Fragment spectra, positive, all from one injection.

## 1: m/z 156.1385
strong (>30%): 156.1378 [C9H18NO+ (precursor)] 139.1115 [C9H15O+ (NH3 lost)] 97.1012 [C7H13+ (C2H5NO lost)] 92.9494 69.0700 [C5H9+ (C4H9NO lost)]
medium (5-30%): 121.1013 [C9H13+ (H2O + NH3 lost)] 88.9523 113.0188 97.0647 [C6H9O+ (C3H9N lost)] 111.1165 [C8H15+ (CH3NO lost)] 81.0697 [C6H9+ (C3H9NO lost)] 58.0653 [C3H8N+ (C6H10O lost)] 93.0696 [C7H9+ (C2H9NO lost)] 100.0759 [C5H10NO+ (C4H8 lost)]
Result: Ion formula probably C9H18NO+. (p = 0.90). RT 512 s.

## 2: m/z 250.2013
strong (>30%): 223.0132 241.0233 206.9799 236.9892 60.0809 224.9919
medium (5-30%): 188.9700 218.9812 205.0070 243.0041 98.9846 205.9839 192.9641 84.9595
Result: Not annotated. RT 538 s.

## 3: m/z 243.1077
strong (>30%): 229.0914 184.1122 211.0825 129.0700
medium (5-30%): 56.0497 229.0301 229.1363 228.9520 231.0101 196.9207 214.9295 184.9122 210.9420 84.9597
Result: Losses from the precursor: CH4O to 211.0825. RT 542 s.

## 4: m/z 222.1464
strong (>30%): 222.1477 [C11H21NNaO2+ (precursor)] 191.1040 [C10H16NaO2+ (CH5N lost)]
medium (5-30%): 84.9596 191.0241
weak (<5%): 163.0305 162.9985
Result: Ion formula probably C11H21NNaO2+. (p = 0.68). RT 554 s.

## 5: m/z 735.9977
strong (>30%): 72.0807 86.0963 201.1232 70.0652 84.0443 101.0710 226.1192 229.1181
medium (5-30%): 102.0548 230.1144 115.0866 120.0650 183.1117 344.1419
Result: Unassigned. RT 563 s.

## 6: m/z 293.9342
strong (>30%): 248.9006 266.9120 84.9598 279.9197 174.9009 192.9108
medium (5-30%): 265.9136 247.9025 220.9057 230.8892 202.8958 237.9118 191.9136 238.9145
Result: Reads as inorganic or metal-containing ion. (p = 0.80). RT 578 s.

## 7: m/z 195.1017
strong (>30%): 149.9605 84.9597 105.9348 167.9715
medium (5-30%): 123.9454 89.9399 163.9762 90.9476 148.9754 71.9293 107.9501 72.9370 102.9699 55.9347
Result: Composition C11H15O3+; not identified further. May be an in-source fragment. Some main peaks are unassigned, so the spectrum may be mixed. RT 588 s.

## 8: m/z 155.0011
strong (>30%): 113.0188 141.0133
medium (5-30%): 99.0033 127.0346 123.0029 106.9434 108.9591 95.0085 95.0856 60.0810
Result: Unknown. RT 594 s.

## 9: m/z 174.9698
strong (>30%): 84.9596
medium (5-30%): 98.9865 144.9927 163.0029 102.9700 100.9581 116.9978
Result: Reads as inorganic or metal-containing ion. (p = 0.80). RT 597 s.

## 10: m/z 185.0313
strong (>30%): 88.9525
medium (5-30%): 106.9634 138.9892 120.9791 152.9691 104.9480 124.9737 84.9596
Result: Reads as inorganic or metal-containing ion. (p = 0.80). RT 598 s.

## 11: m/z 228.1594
strong (>30%): 132.9027 147.1168 [C11H15+ (CH7NO3 lost)] 182.1540 [C11H20NO+ (CH2O2 lost)] 165.1273 [C11H17O+ (CH5NO2 lost)] 203.9376 168.9245 210.1485 [C12H20NO2+ (H2O lost)]
medium (5-30%): 186.9369 123.1167 [C9H15+] 81.0701 [C6H9+] 193.1208 119.0851 [C9H11+] 185.9278 84.9599
Result: Composition C12H22NO3+; not identified further. (p = 1.00). RT 613 s.

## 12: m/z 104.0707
strong (>30%): 58.0653 [C3H8N+ (CH2O2 lost)] 104.0691
medium (5-30%): 86.0599 [C4H8NO+ (H2O lost)] 72.9368
weak (<5%): 53.0386
Result: Ion C4H10NO2+, likely [M+H]+ of C4H9NO2; structure open. (p = 0.89). RT 617 s.
Structure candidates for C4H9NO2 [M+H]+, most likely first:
- 3-amino-1-hydroxybutan-2-one, CC(N)C(=O)CO: 14%
- 1-amino-1-hydroxybutan-2-one, CCC(=O)C(N)O: 6%
- Dimethylglycine, CN(C)CC(=O)O: 4%
- N-Ethylglycine, CCNCC(=O)O: 4%
- other: 72%

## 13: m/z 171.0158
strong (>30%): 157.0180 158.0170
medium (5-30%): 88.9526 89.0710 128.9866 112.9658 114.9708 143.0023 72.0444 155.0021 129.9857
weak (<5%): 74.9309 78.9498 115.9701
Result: No confident match or formula. RT 619 s.

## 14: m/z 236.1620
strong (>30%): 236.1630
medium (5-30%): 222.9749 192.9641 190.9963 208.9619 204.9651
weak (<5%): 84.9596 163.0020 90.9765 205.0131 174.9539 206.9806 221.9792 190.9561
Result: Composition C12H23NNaO2+; not identified further. This ion alone may not settle the call. RT 620 s.

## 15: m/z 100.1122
strong (>30%): 83.0854 [C6H11+ (NH3 lost)] 55.0545 [C4H7+ (C2H7N lost)] 100.1115 [C6H14N+ (precursor)]
medium (5-30%): 70.0650 [C4H8N+ (C2H6 lost)] 59.0493 72.0441 72.0808 [C4H10N+ (C2H4 lost)] 56.0497 [C3H6N+ (C3H8 lost)] 86.9935 83.0499
Result: Tentatively Cyclohexylamine, NC1CCCCC1 (C6H13N, [M+H]+). Likely class: Organonitrogen compounds. (p = 0.62). RT 632 s.
Structure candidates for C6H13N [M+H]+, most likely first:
- Cyclohexylamine, NC1CCCCC1: 62%
- other: 38%

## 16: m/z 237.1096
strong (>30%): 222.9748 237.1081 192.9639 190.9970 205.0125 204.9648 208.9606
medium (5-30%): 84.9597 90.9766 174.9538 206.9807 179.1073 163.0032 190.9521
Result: Reads as inorganic or metal-containing ion. (p = 0.80). RT 639 s.

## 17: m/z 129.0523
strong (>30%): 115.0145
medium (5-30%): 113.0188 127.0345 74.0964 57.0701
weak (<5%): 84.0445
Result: Likely magnesium adduct ion: MgC6H10Na+. (p = 0.62). RT 655 s.

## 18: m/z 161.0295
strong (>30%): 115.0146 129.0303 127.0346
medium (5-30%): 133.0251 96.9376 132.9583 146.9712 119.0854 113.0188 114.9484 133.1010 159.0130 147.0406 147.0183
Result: Not annotated. RT 656 s.

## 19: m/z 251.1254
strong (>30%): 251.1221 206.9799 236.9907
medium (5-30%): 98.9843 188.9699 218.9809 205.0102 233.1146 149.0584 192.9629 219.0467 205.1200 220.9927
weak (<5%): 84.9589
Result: Losses from the precursor: H2O to 233.1146, CH2O2 to 205.1200. RT 674 s.

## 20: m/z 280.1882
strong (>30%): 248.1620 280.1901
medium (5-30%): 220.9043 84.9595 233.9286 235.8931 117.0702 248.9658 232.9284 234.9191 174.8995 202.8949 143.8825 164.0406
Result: Losses from the precursor: CH4O to 248.1620. RT 676 s.

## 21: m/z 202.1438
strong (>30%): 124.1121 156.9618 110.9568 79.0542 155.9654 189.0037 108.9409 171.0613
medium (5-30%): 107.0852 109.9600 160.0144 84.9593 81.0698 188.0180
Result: Composition C10H20NO3+; not identified further. A better scan would help confirm this. Some main peaks are unassigned, so the spectrum may be mixed. RT 683 s.

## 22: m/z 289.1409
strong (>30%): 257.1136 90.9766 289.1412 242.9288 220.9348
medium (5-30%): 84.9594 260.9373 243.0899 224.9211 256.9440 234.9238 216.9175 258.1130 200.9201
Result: Ion C15H22NaO4+, likely [M+Na]+ of C15H22O4; structure open. Some main peaks are unassigned, so the spectrum may be mixed. RT 688 s.

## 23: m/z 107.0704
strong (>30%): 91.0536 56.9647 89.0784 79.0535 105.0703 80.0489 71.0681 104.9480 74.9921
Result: Ion formula probably C4H11O3+. This ion alone may not settle the call. Some main peaks are unassigned, so the spectrum may be mixed. RT 705 s.

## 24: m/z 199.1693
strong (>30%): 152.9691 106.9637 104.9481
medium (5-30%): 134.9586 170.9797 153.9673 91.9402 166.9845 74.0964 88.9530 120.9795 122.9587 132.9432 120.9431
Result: Ion formula probably C12H23O2+. The call may need more than this one scan. Some main peaks are unassigned, so the spectrum may be mixed. RT 705 s.

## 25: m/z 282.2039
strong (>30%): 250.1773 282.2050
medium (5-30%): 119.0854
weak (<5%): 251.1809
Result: Losses from the precursor: CH4O to 250.1773. RT 714 s.

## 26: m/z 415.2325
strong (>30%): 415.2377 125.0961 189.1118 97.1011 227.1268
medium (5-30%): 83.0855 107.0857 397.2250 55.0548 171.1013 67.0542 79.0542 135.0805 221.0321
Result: Formula candidates: C21H35O8+, score 0.90. Top candidate: [M+H]+ of C21H34O8. If C21H35O8+: main product ions: 227.1268 C12H19O4+, 189.1118 C9H17O4+, 171.1013 C9H15O3+, 135.0805 C9H11O+, 125.0961 C8H13O+, 107.0857 C8H11+, 97.1011 C7H13+, 83.0855 C6H11+, 79.0542 C6H7+, 67.0542 C5H7+, 55.0548 C4H7+. RT 720 s.

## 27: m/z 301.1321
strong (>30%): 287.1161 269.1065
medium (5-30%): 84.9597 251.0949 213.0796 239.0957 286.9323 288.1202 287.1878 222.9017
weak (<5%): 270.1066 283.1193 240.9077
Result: Losses from the precursor: CH4O to 269.1065. Formula candidates: C11H27O5P2+, score 0.19. RT 726 s.

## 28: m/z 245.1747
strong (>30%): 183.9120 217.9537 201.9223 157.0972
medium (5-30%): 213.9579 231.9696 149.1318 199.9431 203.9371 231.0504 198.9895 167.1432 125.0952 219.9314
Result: Ion formula probably C13H25O4+. The call may need more than this one scan. RT 726 s.

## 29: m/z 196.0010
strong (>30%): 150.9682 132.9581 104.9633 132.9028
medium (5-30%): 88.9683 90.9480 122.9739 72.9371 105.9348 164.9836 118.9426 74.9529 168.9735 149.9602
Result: Reads as inorganic or metal-containing ion. (p = 0.80). RT 736 s.

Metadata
Organism or sample type: Mus musculus
MS platform: Q Exactive HF
Material: pancreatic islets
Data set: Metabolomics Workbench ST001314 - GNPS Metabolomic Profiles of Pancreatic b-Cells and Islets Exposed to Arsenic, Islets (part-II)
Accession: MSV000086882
